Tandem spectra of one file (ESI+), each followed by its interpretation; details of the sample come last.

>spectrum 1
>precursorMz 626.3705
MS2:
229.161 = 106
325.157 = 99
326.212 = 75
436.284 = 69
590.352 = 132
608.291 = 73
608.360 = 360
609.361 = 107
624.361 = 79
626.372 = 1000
Mass differences fit H2O to 608.360, 2 H2O to 590.352. Retention time: 5.0 min.

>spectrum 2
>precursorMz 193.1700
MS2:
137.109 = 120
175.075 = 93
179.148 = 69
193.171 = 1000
Best ion formula, uncertain: C12H21N2+. A better scan would help confirm this. Retention time: 4.7 min.

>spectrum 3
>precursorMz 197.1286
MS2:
123.038 = 22
153.138 = 29 <C9H17N2+ (loss of CO2)>
154.075 = 33
169.108 = 34
169.135 = 178 <C9H17N2O+ (loss of CO)>
197.129 = 1000 <C10H17N2O2+ precursor>
Likely formula C10H16N2O2 ([M+H]+, ion C10H17N2O2+). Retention time: 5.9 min.

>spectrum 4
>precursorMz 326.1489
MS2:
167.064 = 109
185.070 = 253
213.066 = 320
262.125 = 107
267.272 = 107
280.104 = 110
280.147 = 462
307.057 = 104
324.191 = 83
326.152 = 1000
Best ion formula, uncertain: C18H20N3O3+. A better scan would help confirm this. Retention time: 5.3 min.

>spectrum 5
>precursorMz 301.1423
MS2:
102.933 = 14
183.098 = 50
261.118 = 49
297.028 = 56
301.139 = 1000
Best ion formula, uncertain: C16H22NaO4+. A better scan would help confirm this. Retention time: 6.3 min.

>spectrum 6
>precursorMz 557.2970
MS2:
86.094 = 66
170.119 = 64 <C9H16NO2+>
229.155 = 209 <C11H21N2O3+>
263.136 = 320
295.167 = 393
296.162 = 181
300.171 = 80
360.192 = 1000
361.188 = 189
557.295 = 351 <C29H41N4O7+ precursor>
Likely formula C29H40N4O7 ([M+H]+, ion C29H41N4O7+). A better scan would help confirm this. Retention time: 4.5 min.

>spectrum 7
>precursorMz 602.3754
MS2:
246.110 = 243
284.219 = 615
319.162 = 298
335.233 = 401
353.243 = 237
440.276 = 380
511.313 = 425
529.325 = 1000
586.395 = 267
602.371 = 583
Mass differences fit C3H9NO2 to 511.313. Retention time: 4.9 min.

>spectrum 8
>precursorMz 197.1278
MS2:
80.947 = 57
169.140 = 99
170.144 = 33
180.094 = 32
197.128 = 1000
Best ion formula, uncertain: C10H17N2O2+. A better scan would help confirm this. Retention time: 6.5 min.

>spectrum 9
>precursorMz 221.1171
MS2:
147.109 = 53
161.049 = 54
161.096 = 1000 <C11H13O+ (loss of C2H4O2)>
162.091 = 51
162.112 = 58
163.073 = 87 <C10H11O2+ (loss of C3H6O)>
175.109 = 155
179.106 = 62 <C11H15O2+ (loss of C2H2O)>
203.101 = 81
221.115 = 168 <C13H17O3+ precursor>
The ion is C13H17O3+. A better scan would help confirm this. Retention time: 6.1 min.

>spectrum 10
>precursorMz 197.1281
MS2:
98.054 = 28
120.080 = 35 <C8H10N+ (loss of C2H7NO2)>
139.125 = 17
165.076 = 19
169.134 = 101 <C9H17N2O+ (loss of CO)>
170.130 = 32
197.128 = 1000 <C10H17N2O2+ precursor>
Best ion formula, uncertain: C10H17N2O2+. Retention time: 6.3 min.

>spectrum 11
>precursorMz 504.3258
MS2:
261.082 = 95
263.047 = 562
319.108 = 465 <C17H20O4P+>
375.178 = 819
376.174 = 204
431.240 = 461
487.170 = 131
487.296 = 1000 <C29H44O4P+ (loss of NH3)>
488.305 = 143
489.310 = 277
Best ion formula, uncertain: C29H47NO4P+. Another ion of the same compound would help confirm this. Retention time: 6.9 min.

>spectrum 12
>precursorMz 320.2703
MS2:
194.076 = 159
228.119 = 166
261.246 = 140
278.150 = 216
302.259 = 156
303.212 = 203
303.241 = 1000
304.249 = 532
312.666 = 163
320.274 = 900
Mass differences fit H2O to 302.259. Formula candidates: C19H34N3O+ (44% of fragment height); C17H39NO2P+ (38% of fragment height). Top candidate: [M+H]+ of C19H33N3O. Under C19H34N3O+: fragment formulas: 303.241 C19H31N2O+, 302.259 C19H32N3+. Retention time: 5.3 min.

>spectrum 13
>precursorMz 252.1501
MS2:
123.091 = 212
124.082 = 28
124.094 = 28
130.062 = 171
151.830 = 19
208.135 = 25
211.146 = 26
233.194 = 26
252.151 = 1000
The ion is C16H18N3+. A better scan would help confirm this. Retention time: 4.4 min.

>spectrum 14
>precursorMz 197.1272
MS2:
169.134 = 132 <C9H17N2O+ (loss of CO)>
170.143 = 58
197.128 = 1000 <C10H17N2O2+ precursor>
Likely formula C10H16N2O2 ([M+H]+, ion C10H17N2O2+). A better scan would help confirm this. Retention time: 6.8 min.

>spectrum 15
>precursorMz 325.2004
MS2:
183.151 = 111
203.073 = 129
209.117 = 688 <C12H17O3+>
237.113 = 1000 <C13H17O4+ (loss of C5H12O)>
269.107 = 123
269.138 = 632 <C14H21O5+ (loss of C4H8)>
285.141 = 111
293.180 = 113
303.129 = 124
325.199 = 833 <C18H29O5+ precursor>
Likely formula C18H28O5 ([M+H]+, ion C18H29O5+). A better scan would help confirm this. Retention time: 5.7 min.

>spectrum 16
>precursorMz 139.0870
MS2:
120.044 = 44
121.075 = 138 <C7H9N2+ (loss of H2O)>
122.079 = 31
123.009 = 17
139.087 = 1000 <C7H11N2O+ precursor>
Likely formula C7H10N2O ([M+H]+, ion C7H11N2O+). Retention time: 5.3 min.

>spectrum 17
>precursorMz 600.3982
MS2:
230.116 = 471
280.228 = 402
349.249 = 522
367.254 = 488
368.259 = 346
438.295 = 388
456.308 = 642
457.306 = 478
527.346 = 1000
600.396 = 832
Formula candidates: C32H59NO7P+ (95% of fragment height). Retention time: 5.4 min.

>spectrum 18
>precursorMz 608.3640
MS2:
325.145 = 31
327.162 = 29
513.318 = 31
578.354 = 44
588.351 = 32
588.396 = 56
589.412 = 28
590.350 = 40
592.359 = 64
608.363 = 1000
Mass differences fit H2O to 590.350, CH2O to 578.354. Retention time: 5.0 min.

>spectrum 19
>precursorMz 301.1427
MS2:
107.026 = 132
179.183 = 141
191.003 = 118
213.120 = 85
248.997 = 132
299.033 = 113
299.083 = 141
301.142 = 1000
Best ion formula, uncertain: C16H22NaO4+. A better scan would help confirm this. Retention time: 6.3 min.

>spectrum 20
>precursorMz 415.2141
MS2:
119.062 = 55
119.087 = 1000 <C9H11+>
120.094 = 78
135.059 = 28
135.081 = 131 <C9H11O+>
175.083 = 28
281.137 = 61 <C15H21O5+>
365.221 = 27
400.236 = 27
415.213 = 112 <C24H31O6+ precursor>
Best ion formula, uncertain: C24H31O6+. Retention time: 5.2 min.

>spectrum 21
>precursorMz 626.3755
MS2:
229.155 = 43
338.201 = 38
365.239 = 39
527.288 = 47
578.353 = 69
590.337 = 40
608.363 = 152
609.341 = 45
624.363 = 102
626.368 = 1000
Mass differences fit H2O to 608.363. Retention time: 4.9 min.

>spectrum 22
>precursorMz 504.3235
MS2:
263.047 = 327
319.108 = 386 <C17H20O4P+>
320.116 = 156
375.173 = 1000 <C21H28O4P+>
376.181 = 212
431.243 = 360
487.292 = 926 <C29H44O4P+ (loss of NH3)>
488.270 = 157
488.307 = 190
504.321 = 122 <C29H47NO4P+ precursor>
Best ion formula, uncertain: C29H47NO4P+. Retention time: 6.9 min.
Possible structures for C29H43O4P [M+NH4]+ (probability): CC(C)(C)c1cc2c(c(C(C)(C)C)c1)OP(=O)(O)Oc1c(cc(C(C)(C)C)cc1C(C)(C)C)C2 (0.47); something else (0.53)

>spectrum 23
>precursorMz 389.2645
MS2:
106.050 = 474 <C3H8NO3+>
157.065 = 158 <C11H9O+>
179.161 = 39
193.082 = 77 <C6H13N2O5+>
256.212 = 37
284.223 = 1000 <C16H30NO3+>
285.224 = 242
353.248 = 185
371.260 = 106
389.259 = 98 <C19H37N2O6+ precursor>
Best ion formula, uncertain: C19H37N2O6+. Retention time: 5.1 min.

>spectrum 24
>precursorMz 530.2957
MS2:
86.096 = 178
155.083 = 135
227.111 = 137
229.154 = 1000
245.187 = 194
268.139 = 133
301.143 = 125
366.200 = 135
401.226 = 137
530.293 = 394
Small ions: 86.096 C5H12N+. Retention time: 4.6 min.

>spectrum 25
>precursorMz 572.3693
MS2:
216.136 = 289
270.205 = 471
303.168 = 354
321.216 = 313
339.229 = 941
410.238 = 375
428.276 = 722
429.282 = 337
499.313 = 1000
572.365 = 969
Formula candidates: C30H55NO7P+ (92% of fragment height). Retention time: 4.7 min.

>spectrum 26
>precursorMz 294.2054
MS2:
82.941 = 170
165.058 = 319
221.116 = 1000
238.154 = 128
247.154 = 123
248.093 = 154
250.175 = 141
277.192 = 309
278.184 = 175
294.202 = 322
Best ion formula, uncertain: C17H28NO3+. Retention time: 5.7 min.

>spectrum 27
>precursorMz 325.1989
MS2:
107.003 = 149
177.018 = 147
191.108 = 193 <C12H15O2+>
193.069 = 153
209.115 = 829 <C12H17O3+>
237.113 = 1000 <C13H17O4+ (loss of C5H12O)>
238.109 = 184
269.136 = 642 <C14H21O5+ (loss of C4H8)>
293.172 = 196 <C17H25O4+ (loss of CH4O)>
325.201 = 920 <C18H29O5+ precursor>
Likely formula C18H28O5 ([M+H]+, ion C18H29O5+). A better scan would help confirm this. Retention time: 5.6 min.

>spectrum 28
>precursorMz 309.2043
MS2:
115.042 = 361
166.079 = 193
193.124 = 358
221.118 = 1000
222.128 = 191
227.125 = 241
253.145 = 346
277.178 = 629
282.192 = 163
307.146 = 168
Mass differences fit HCN to 282.192, CH4O to 277.178, C4H8 to 253.145. Retention time: 5.9 min.

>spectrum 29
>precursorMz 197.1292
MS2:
91.054 = 28 <C7H7+>
98.050 = 29
169.135 = 109 <C9H17N2O+ (loss of CO)>
170.137 = 23
197.129 = 1000 <C10H17N2O2+ precursor>
Likely formula C10H16N2O2 ([M+H]+, ion C10H17N2O2+). A better scan would help confirm this. Retention time: 6.6 min.

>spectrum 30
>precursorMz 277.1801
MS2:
159.086 = 164
159.116 = 130 <C12H15+>
161.095 = 138 <C11H13O+>
165.050 = 164
177.095 = 229
183.120 = 130
221.115 = 316 <C13H17O3+ (loss of C4H8)>
229.159 = 172 <C16H21O+ (loss of CH4O2)>
235.169 = 710 <C15H23O2+ (loss of C2H2O)>
277.179 = 1000 <C17H25O3+ precursor>
Likely formula C17H24O3 ([M+H]+, ion C17H25O3+). A better scan would help confirm this. Retention time: 6.1 min.
Possible structures for C17H24O3 [M+H]+ (probability): (2,6-ditert-butyl-4-formylphenyl) acetate, CC(=O)Oc1c(C(C)(C)C)cc(C=O)cc1C(C)(C)C (0.07); 1-(3,5-ditert-butyl-4-hydroxyphenyl)propane-1,2-dione, CC(=O)C(=O)c1cc(C(C)(C)C)c(O)c(C(C)(C)C)c1 (0.05); something else (0.88)

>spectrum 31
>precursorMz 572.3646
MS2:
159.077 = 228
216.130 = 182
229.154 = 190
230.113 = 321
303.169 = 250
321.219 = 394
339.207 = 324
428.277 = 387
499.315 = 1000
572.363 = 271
Unassigned. Retention time: 4.7 min.

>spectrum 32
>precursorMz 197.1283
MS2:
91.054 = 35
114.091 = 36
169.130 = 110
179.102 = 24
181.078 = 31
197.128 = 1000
Best ion formula, uncertain: C10H17N2O2+. A better scan would help confirm this. Retention time: 6.6 min.

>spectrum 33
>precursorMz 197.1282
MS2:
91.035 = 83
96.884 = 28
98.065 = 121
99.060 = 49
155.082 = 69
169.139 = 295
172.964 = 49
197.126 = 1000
Best ion formula, uncertain: C10H17N2O2+. A better scan would help confirm this. Retention time: 6.9 min.

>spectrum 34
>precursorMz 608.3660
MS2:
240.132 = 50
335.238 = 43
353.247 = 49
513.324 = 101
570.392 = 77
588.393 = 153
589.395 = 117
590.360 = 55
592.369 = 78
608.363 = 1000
Mass differences fit H2O to 590.360. Retention time: 5.0 min.

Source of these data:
Organism: Staphylococcus succinus
Mass spectrometer: maXis
Run details: medium: Tryptic Soy Broth; setting: healthy human skin isolate; material: bacterial culture supernatant extract; extract: methanol
Data set: Staphylococcus healthy skin isolates
MassIVE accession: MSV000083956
